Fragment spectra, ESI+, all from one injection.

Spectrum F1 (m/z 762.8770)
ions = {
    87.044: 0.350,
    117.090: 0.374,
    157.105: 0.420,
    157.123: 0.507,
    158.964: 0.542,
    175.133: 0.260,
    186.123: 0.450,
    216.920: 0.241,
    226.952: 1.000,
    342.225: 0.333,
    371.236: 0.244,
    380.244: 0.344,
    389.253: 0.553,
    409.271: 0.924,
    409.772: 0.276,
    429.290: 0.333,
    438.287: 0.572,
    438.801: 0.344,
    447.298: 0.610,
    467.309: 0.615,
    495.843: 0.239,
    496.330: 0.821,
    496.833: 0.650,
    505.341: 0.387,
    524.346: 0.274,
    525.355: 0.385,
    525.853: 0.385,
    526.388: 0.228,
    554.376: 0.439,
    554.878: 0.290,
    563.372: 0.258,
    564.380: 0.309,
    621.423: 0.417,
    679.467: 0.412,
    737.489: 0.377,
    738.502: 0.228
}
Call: Small ions: 157.123 C9H17O2+, 87.044 C4H7O2+. No formula scored well. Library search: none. Eluted at 11.0 min.

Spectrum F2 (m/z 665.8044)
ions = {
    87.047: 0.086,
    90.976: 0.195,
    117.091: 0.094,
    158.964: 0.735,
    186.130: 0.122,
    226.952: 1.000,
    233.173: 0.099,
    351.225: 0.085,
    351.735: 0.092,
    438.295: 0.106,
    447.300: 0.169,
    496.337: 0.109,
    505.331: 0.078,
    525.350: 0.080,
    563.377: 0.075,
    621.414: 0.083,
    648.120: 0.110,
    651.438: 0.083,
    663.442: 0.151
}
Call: Likely inorganic or metal-containing ion. This scan alone may not settle the call. Eluted at 11.5 min.

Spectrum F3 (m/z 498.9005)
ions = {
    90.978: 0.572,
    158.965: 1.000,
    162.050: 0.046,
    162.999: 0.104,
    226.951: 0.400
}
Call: Likely inorganic or metal-containing ion. Eluted at 11.6 min.

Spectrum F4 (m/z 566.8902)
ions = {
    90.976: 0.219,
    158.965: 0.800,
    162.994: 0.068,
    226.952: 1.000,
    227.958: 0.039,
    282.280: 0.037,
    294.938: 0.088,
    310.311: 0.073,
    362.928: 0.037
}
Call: Likely inorganic or metal-containing ion. Eluted at 11.6 min.

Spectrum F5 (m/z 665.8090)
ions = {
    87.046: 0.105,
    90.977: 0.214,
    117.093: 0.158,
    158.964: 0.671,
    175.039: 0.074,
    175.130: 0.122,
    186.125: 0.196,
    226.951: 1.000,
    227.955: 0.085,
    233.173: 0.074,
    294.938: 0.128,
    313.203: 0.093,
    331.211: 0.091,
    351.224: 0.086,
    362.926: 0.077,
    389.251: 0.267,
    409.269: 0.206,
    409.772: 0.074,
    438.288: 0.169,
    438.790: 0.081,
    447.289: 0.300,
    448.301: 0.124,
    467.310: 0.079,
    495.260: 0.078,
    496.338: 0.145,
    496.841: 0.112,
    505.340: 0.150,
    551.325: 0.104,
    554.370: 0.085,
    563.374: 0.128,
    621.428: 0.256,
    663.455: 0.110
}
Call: Likely inorganic or metal-containing ion. This scan alone may not settle the call. Eluted at 11.7 min.

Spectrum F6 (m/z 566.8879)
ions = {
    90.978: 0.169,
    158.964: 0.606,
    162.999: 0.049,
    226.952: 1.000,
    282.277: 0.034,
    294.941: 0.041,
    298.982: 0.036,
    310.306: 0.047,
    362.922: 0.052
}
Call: Likely inorganic or metal-containing ion. Eluted at 11.8 min.

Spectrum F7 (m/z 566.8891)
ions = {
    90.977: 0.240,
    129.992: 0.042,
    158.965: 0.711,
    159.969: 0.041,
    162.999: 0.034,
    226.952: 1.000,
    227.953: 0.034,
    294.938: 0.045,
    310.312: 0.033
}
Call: Likely inorganic or metal-containing ion. Eluted at 11.8 min.

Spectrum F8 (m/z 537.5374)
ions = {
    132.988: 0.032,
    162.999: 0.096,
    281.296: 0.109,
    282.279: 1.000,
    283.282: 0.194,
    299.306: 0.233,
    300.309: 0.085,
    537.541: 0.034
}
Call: Tentatively N-[2-(hexadecanoylamino)ethyl]hexadecanamide, CCCCCCCCCCCCCCCC(=O)NCCNC(=O)CCCCCCCCCCCCCCC or a related isomer (C34H68N2O2, [M+H]+). Likely class: Fatty Acyls. Eluted at 11.8 min.
Chance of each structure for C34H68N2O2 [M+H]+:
  N-[2-(hexadecanoylamino)ethyl]hexadecanamide, CCCCCCCCCCCCCCCC(=O)NCCNC(=O)CCCCCCCCCCCCCCC: 0.68
  not listed: 0.32
Peaks:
  537.541 C34H69N2O2+ precursor
  299.306 C18H39N2O+
  282.279 C18H36NO+
  281.296 C18H37N2+

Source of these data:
Organism: Mus musculus
Acquired on: maXis
Study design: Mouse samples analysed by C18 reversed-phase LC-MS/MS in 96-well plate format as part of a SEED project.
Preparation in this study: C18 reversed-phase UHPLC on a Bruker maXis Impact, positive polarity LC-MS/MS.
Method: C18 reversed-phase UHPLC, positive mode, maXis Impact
Study: SEED - select analysis files
Repository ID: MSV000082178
